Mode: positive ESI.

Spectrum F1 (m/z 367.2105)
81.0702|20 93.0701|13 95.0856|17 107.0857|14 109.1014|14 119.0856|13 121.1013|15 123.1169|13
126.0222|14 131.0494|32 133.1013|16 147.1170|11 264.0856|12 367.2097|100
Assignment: By mass alone: 147.1170 C11H15+, 123.1169 C9H15+, 119.0856 C9H11+, 109.1014 C8H13+, 107.0857 C8H11+, 95.0856 C7H11+, 93.0701 C7H9+, 81.0702 C6H9+. Formula: undetermined. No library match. Observed at 3.5 min.

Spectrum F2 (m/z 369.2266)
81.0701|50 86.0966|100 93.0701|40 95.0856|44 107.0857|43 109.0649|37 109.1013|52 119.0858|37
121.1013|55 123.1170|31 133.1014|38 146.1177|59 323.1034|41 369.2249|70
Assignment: By mass alone: 146.1177 C7H16NO2+, 109.1013 C8H13+, 109.0649 C7H9O+, 107.0857 C8H11+, 95.0856 C7H11+, 93.0701 C7H9+, 86.0966 C5H12N+, 81.0701 C6H9+. Often a marker: 86.0966 (leucine or isoleucine immonium); isomers are possible. Formula: undetermined. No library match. Observed at 3.3 min.

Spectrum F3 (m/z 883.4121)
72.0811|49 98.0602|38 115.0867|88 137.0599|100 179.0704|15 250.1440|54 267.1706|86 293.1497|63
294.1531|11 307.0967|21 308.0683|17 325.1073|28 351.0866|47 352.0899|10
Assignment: By mass alone: 137.0599 C8H9O2+, 115.0867 C5H11N2O+, 98.0602 C5H8NO+, 72.0811 C4H10N+. Formula: undetermined. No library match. Observed at 3.6 min.

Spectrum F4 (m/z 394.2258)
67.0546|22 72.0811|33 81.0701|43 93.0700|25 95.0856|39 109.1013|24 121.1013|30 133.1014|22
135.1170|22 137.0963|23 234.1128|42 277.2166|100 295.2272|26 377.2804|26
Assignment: Assigned ions: 95.0856 C7H11+, 81.0701 C6H9+. Best ion formula, uncertain: C18H36NO6S+. (p = 0.50). Observed at 3.3 min.

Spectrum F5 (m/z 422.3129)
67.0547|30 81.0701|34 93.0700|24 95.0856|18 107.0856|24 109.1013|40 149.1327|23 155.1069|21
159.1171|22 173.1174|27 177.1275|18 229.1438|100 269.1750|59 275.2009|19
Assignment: Probably MG 18:1;O3, C21H40O7, as [M+NH4]+. (p = 0.73). Observed at 3.5 min.

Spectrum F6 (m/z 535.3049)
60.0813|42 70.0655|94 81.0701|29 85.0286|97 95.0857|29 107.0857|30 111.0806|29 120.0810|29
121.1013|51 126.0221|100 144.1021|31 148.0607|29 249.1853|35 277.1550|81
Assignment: Likely formula C25H46N2O8S ([M+H]+, ion C25H47N2O8S+). A better scan would help confirm this. (p = 0.77). Observed at 3.5 min.
Candidates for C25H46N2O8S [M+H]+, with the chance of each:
- C[N+](C)(C)CC(CC(=O)[O-])OC(=O)CCCCCCCC=CCCCCCC(=O)NCCS(=O)(=O)O (in silico), p=13%
- something else, p=87%

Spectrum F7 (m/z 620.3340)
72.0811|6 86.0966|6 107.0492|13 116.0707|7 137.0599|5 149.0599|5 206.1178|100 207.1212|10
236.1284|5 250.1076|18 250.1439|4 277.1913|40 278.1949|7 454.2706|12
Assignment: Best ion formula, uncertain: C35H46N3O7+. A better scan would help confirm this. (p = 0.71). Observed at 3.3 min.

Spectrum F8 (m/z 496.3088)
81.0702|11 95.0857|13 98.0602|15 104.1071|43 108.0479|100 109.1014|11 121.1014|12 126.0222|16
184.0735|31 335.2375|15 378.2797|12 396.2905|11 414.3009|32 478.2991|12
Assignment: Mass differences fit H2O to 478.2991. By mass alone: 109.1014 C8H13+, 104.1071 C5H14NO+, 98.0602 C5H8NO+, 95.0857 C7H11+, 81.0702 C6H9+. Often a marker: 104.1071 (choline); isomers are possible. Tentative formulas, best first: C27H46NO5S+ (score 0.90, explains 100%). Top candidate: [M+H]+ of C27H45NO5S. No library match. Observed at 3.4 min.

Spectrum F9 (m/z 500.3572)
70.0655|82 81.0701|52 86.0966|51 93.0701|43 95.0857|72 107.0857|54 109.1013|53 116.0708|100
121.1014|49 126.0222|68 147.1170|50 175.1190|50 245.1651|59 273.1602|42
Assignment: Best ion formula, uncertain: C27H50NO7+. A better scan would help confirm this. (p = 0.81). Observed at 3.3 min.

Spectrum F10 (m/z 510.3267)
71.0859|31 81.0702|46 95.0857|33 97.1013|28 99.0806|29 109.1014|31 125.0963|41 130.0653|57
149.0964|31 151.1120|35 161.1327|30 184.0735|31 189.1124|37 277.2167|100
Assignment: By mass alone: 151.1120 C10H15O+, 149.0964 C10H13O+, 130.0653 C9H8N+, 125.0963 C8H13O+, 109.1014 C8H13+, 95.0857 C7H11+, 81.0702 C6H9+, 71.0859 C5H11+. Often a marker: 130.0653 (indole methylene); isomers are possible. Tentative formulas, best first: C24H48NO10+ (score 0.16, explains 96%); C28H48NO5S+ (score 0.10, explains 100%). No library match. Observed at 3.4 min.

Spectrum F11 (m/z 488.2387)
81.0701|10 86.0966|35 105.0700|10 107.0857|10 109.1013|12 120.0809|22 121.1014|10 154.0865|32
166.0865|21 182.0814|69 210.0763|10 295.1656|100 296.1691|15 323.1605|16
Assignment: Peaks explained: 295.1656 C15H23N2O4+, 182.0814 C9H12NO3+, 166.0865 C9H12NO2+, 154.0865 C8H12NO2+, 120.0809 C8H10N+, 86.0966 C5H12N+. Best ion formula, uncertain: C25H34N3O7+. (p = 0.54). Observed at 3.6 min.

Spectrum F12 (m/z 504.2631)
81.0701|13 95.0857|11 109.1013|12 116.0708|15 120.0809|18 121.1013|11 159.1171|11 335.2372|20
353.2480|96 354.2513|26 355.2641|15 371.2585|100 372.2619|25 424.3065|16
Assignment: Mass differences fit SO3 to 424.3065. Composition C24H42NO8S+; not identified further. A better scan would help confirm this. Observed at 3.6 min.

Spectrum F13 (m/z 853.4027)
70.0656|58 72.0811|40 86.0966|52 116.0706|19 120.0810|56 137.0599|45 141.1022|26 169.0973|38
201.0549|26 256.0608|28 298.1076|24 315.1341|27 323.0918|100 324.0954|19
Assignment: By mass alone: 169.0973 C8H13N2O2+, 141.1022 C7H13N2O+, 137.0599 C8H9O2+, 120.0810 C8H10N+, 116.0706 C5H10NO2+, 86.0966 C5H12N+, 72.0811 C4H10N+, 70.0656 C4H8N+. Often a marker: 120.0810 (phenylalanine immonium), 86.0966 (leucine or isoleucine immonium), 70.0656 (proline immonium); isomers are possible. Formula: undetermined. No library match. Observed at 3.4 min.

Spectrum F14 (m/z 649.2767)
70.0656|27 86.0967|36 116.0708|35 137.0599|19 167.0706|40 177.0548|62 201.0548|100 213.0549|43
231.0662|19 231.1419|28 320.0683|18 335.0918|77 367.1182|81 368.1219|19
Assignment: Likely formula C35H40N2O10 ([M+H]+, ion C35H41N2O10+). (p = 0.81). Observed at 3.5 min.
Candidates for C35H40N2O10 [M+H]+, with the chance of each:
- COc1cc(C=CC(=O)NCCCCNC(=O)C=Cc2cc(OC)c3c(c2)C(CO)C(c2cc(OC)c(O)c(OC)c2)O3)ccc1O (in silico), p=10%
- something else, p=90%

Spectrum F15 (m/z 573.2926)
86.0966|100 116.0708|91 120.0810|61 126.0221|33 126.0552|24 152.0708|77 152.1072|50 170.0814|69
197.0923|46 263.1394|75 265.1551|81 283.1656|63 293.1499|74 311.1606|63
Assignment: Best ion formula, uncertain: C29H41N4O8+. Another ion of the same compound would help confirm this. (p = 0.71). Observed at 3.4 min.

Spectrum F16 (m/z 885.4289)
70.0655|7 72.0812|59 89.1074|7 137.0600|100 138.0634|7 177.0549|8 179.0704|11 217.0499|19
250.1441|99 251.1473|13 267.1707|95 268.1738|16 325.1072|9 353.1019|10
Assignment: By mass alone: 137.0600 C8H9O2+, 89.1074 C4H13N2+, 72.0812 C4H10N+, 70.0655 C4H8N+. Formula: undetermined. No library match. Observed at 3.6 min.

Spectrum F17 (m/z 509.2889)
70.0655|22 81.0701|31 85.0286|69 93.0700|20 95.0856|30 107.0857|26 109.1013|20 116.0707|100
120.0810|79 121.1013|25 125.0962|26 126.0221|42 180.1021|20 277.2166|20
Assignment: Likely formula C23H44N2O8S ([M+H]+, ion C23H45N2O8S+). A better scan would help confirm this. (p = 0.71). Observed at 3.3 min.
Candidates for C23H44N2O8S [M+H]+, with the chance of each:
- C[N+](C)(C)CC(CC(=O)[O-])OC(=O)CCCCCCCCCCCCC(=O)NCCS(=O)(=O)O (in silico), p=12%
- something else, p=88%

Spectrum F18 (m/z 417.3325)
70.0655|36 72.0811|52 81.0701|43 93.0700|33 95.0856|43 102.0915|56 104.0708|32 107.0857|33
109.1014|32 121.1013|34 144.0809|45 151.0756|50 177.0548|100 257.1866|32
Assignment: By mass alone: 151.0756 C9H11O2+, 144.0809 C10H10N+, 107.0857 C8H11+, 102.0915 C5H12NO+, 95.0856 C7H11+, 81.0701 C6H9+, 72.0811 C4H10N+, 70.0655 C4H8N+. Often a marker: 70.0655 (proline immonium); isomers are possible. Formula: undetermined. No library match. Observed at 3.4 min.

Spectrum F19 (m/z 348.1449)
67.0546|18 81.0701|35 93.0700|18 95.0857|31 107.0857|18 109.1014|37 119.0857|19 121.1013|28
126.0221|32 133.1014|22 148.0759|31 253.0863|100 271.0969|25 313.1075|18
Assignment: Mass differences fit H2O + NH3 to 313.1075. Fragments: 253.0863 C16H13O3+, 109.1014 C8H13+. Best ion formula, uncertain: C18H22NO6+. (p = 0.66). Observed at 3.4 min.

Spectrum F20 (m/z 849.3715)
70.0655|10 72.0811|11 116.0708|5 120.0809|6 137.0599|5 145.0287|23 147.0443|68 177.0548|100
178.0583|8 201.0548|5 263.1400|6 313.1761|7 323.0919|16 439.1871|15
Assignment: By mass alone: 120.0809 C8H10N+, 72.0811 C4H10N+, 70.0655 C4H8N+. Formula: undetermined. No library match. Observed at 3.5 min.

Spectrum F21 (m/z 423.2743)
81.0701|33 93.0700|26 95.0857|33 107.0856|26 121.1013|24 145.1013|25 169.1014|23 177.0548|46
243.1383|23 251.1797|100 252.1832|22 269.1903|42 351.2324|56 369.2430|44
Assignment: Mass differences fit 3 H2O to 369.2430. Likely formula C24H38O6 ([M+H]+, ion C24H39O6+). Class: Steroids and steroid derivatives. (p = 0.93). Observed at 3.3 min.

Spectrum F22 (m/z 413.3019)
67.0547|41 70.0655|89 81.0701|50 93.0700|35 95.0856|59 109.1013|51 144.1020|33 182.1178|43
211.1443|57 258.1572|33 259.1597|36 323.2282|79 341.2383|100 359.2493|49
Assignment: Best ion formula, uncertain: C22H41N2O5+. A better scan would help confirm this. (p = 0.76). Observed at 3.6 min.

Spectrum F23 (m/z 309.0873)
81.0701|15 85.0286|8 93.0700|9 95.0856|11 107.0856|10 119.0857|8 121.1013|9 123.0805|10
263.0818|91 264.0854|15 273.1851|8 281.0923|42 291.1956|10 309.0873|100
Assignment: Mass differences fit CO to 281.0923, CH2O2 to 263.0818. [M+H]+ of C17H12N2O4; best candidate, uncertain: Flazin, O=C(O)c1cc2c([nH]c3ccccc32)c(-c2ccc(CO)o2)n1. (p = 0.69). Observed at 3.3 min.
Candidates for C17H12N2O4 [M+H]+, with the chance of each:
- Flazin, O=C(O)c1cc2c([nH]c3ccccc32)c(-c2ccc(CO)o2)n1, p=69%
- something else, p=31%

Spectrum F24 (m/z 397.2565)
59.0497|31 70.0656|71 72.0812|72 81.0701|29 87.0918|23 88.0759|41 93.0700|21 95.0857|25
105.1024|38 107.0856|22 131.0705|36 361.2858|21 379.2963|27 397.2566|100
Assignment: By mass alone: 131.0705 C6H11O3+, 105.1024 C4H13N2O+, 95.0857 C7H11+, 88.0759 C4H10NO+, 81.0701 C6H9+, 72.0812 C4H10N+, 70.0656 C4H8N+, 59.0497 C3H7O+. Often a marker: 70.0656 (proline immonium); isomers are possible. Tentative formulas, best first: C18H33N6O4+ (score 0.13, explains 91%). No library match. Observed at 3.4 min.

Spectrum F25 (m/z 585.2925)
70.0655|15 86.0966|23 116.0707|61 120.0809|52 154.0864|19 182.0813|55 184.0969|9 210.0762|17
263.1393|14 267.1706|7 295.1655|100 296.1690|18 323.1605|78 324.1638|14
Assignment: Likely formula C30H40N4O8 ([M+H]+, ion C30H41N4O8+). (p = 0.77). Observed at 3.5 min.

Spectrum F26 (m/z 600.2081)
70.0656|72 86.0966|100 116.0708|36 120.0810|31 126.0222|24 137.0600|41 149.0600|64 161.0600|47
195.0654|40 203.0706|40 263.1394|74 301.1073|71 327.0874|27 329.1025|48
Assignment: Composition C30H34NO12+; not identified further. A better scan would help confirm this. (p = 0.96). Observed at 3.4 min.

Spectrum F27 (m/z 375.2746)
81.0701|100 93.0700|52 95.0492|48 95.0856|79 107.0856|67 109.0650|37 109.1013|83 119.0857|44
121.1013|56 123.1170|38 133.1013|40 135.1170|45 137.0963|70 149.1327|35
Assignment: Assigned ions: 137.0963 C9H13O+, 109.1013 C8H13+, 95.0856 C7H11+, 81.0701 C6H9+. Likely formula C20H38O6 ([M+H]+, ion C20H39O6+). (p = 0.83). Observed at 3.4 min.

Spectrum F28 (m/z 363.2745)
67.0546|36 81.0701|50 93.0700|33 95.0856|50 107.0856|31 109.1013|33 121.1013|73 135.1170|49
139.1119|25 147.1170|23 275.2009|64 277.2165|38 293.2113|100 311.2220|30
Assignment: Best ion formula, uncertain: C19H39O6+. (p = 0.53). Observed at 3.6 min.

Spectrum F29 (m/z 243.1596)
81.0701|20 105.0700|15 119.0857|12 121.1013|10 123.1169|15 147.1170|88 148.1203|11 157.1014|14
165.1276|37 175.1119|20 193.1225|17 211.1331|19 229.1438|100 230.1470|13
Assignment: Mass differences fit CH4O to 211.1331. A weak lead: FA 12:2;O2 methyl ester, C13H22O4, [M+H]+. (p = 0.54). Observed at 3.5 min.

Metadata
Organism or sample type: Mus musculus
Acquired on: Q Exactive
Preparation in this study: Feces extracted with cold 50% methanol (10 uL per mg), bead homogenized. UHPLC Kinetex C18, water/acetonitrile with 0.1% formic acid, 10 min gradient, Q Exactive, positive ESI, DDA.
Material: feces
Method: C18 positive mode DDA Q Exactive
Project: Maternal Infant Mouse Antibiotics
Tags: antibiotics, milk
Accession: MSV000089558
